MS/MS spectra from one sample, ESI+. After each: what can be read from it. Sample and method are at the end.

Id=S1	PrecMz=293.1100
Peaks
84.042/19
86.057/18
123.034/11 = C6H4FN2+ (C9H11FO2 lost)
136.074/100 = C8H10NO+ (C7H5F2NO lost)
165.049/26
182.077/41 = C10H10F2N+ (C5H5NO2 lost)
183.080/11
202.087/11 = C12H12NO2+ (C3H3F2N lost)
247.104/46 = C14H13F2N2+ (CH2O2 lost)
258.096/11 = C15H12F2N2+•
Result: Best ion formula, uncertain: C15H15F2N2O2+. Class: Carboxylic acids and derivatives. Observed at 66 s.
Structure candidates for C15H14F2N2O2 [M+H]+, most likely first: NC(Cc1ccc(O)cc1)C(=O)Nc1ccc(F)cc1F 14%; NC(Cc1ccc(O)cc1)C(=O)Nc1cc(F)cc(F)c1 6%; NC(Cc1ccc(O)cc1)C(=O)Nc1cc(F)ccc1F 3%; NC(Cc1ccc(O)cc1)C(=O)Nc1c(F)cccc1F 3%; something else 74%

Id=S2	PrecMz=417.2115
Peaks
86.095/9
116.069/24
120.079/29
127.085/64
155.079/100
211.142/53 = C11H19N2O2+
263.139/12 = C14H19N2O3+ (C7H10N2O2 lost)
274.154/17 = C15H20N3O2+ (C6H9NO3 lost)
302.149/54 = C16H20N3O3+ (C5H9NO2 lost)
417.213/14 = C21H29N4O5+ precursor
Result: C21H29N4O5+; most likely C21H28N4O5 as [M+H]+. No structure assigned. Observed at 148 s.
Structure candidates for C21H28N4O5 [M+H]+, most likely first: NCC(=O)N1CCCC1C(=O)NC(Cc1ccccc1)C(=O)N1CCCC1C(=O)O (in silico) 13%; something else 87%

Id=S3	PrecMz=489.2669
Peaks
116.069/100
120.079/38
136.074/46 = C6H8N4+•
183.148/22 = C10H19N2O+
211.142/41 = C11H19N2O2+
227.101/22 = C10H15N2O4+
279.133/26 = C14H19N2O4+
374.206/23 = C20H28N3O4+ (C5H9NO2 lost)
376.184/25 = C19H26N3O5+ (C6H11NO lost)
489.267/64 = C25H37N4O6+ precursor
Result: Tentatively CC(C)CC(N)C(=O)N1CCCC1C(=O)NC(Cc1ccc(O)cc1)C(=O)N1CCCC1C(=O)O or a related isomer (C25H36N4O6, [M+H]+). Class: Polypeptides. Observed at 150 s.
Structure candidates for C25H36N4O6 [M+H]+, most likely first: CC(C)CC(N)C(=O)N1CCCC1C(=O)NC(Cc1ccc(O)cc1)C(=O)N1CCCC1C(=O)O 21%; CCC(C)C(N)C(=O)N1CCCC1C(=O)NC(Cc1ccc(O)cc1)C(=O)N1CCCC1C(=O)O (in silico) 4%; something else 75%

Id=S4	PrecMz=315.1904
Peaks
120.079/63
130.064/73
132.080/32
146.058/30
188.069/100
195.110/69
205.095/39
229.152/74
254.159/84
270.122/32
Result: By mass alone: 132.080 C9H10N+. Observed at 151 s.

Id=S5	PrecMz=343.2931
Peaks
85.102/8 = C6H13+
95.083/12
119.081/11 = C4H11N2O2+
161.072/12
169.074/9
183.172/25
240.232/100 = C15H30NO+ (C4H9NO2 lost)
241.233/20
246.125/9
278.998/7
Result: Best ion formula, uncertain: C19H39N2O3+. Class: Carboxylic acids and derivatives. Observed at 212 s.

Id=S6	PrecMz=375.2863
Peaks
95.085/11 = C7H11+
133.099/16
135.115/25 = C10H15+
145.101/11 = C11H13+
149.127/11
161.131/16 = C12H17+
187.160/12
261.185/12 = C17H25O2+ (C7H14O lost)
357.277/100 = C24H37O2+ (H2O lost)
358.276/24
Result: Ion formula C24H39O3+; adduct and structure open. This scan alone may not settle the call. Observed at 219 s.

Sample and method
Species named by the depositors: Homo sapiens
Instrument: maXis
Preparation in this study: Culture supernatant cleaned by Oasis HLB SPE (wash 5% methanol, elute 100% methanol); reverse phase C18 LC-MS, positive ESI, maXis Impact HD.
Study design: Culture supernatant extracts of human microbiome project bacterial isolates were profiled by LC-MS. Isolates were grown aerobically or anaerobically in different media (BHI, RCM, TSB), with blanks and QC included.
Medium: brain heart infusion broth
Strain: Bifidobacterium longum subsp. longum 2-2B
Method: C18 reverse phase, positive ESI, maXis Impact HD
Material: culture supernatant
Setting: anaerobic
Extract: SPE, 100% methanol elution
Dataset: HMP cultures full set
